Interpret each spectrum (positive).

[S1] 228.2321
strong (>30%): 228.2323 [C14H30NO+ (precursor)]
medium (5-30%): 62.0601 [C2H8NO+]
weak (<5%): 83.0855 [C6H11+]
ID: Likely formula C14H29NO ([M+H]+, ion C14H30NO+). A better scan would help confirm this. Confidence 0.76.
Ranked candidates for C14H29NO [M+H]+: 2-(cyclododecylamino)ethanol, OCCNC1CCCCCCCCCCC1 0.42 | 2-(dodec-1-enylamino)ethanol, CCCCCCCCCCC=CNCCO 0.03 | other 0.55

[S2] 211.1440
strong (>30%): 211.1447 [C11H19N2O2+ (precursor)]
medium (5-30%): 70.0652 [C4H8N+] 86.0965 [C5H12N+]
ID: Likely formula C11H18N2O2 ([M+H]+, ion C11H19N2O2+). Class: Carboxylic acids and derivatives. A better scan would help confirm this. Confidence 0.75.
Ranked candidates for C11H18N2O2 [M+H]+: Cyclo(proline-leucine), CC(C)CC1NC(=O)C2CCCN2C1=O 0.34 | CCCCC1NC(=O)C2CCCN2C1=O 0.05 | other 0.61

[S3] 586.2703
strong (>30%): 99.0441 [C5H7O2+]
medium (5-30%): 117.0183 [C4H5O4+]
ID: Tentative composition C24H44NO15+. Confidence 0.51.

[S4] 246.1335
strong (>30%): 109.0648 [C7H9O+] 169.0860 [C9H13O3+]
ID: Composition C11H20NO5+; not identified further. Confidence 0.99.

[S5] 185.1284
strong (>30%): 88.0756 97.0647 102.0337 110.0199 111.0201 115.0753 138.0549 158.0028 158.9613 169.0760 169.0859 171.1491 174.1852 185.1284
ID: Composition C9H17N2O2+; not identified further. A better scan would help confirm this. Much of the strong signal is not assigned to this ion.

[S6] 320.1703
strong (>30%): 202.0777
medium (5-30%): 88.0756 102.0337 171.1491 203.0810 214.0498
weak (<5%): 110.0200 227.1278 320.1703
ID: Low-mass fragments fit 171.1491 C9H19N2O+, 102.0337 C7H4N+, 88.0756 C4H10NO+.

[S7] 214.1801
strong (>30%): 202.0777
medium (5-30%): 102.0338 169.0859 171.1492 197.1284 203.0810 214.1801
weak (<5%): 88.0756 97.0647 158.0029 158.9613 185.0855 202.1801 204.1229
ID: Tentative composition C12H24NO2+. A better scan would help confirm this. Much of the strong signal is not assigned to this ion.

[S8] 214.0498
strong (>30%): 214.0500 [C12H8NO3+ (precursor)]
medium (5-30%): 186.0550 [C11H8NO2+]
weak (<5%): 130.0651 [C9H8N+] 158.0603 [C10H8NO+] 172.0394 [C10H6NO2+]
ID: Tentatively Resorufin, O=c1ccc2nc3ccc(O)cc3oc-2c1 (C12H7NO3, [M+H]+). Confidence 0.62.
Ranked candidates for C12H7NO3 [M+H]+: Resorufin, O=c1ccc2nc3ccc(O)cc3oc-2c1 0.62 | 5-methylfuro[3,2-g]quinoline-4,9-dione, Cc1ccnc2c1C(=O)c1ccoc1C2=O 0.05 | 10H-phenoxazine-3,4-dione, O=c1ccc2[nH]c3ccccc3oc=2c1=O 0.03 | other 0.30
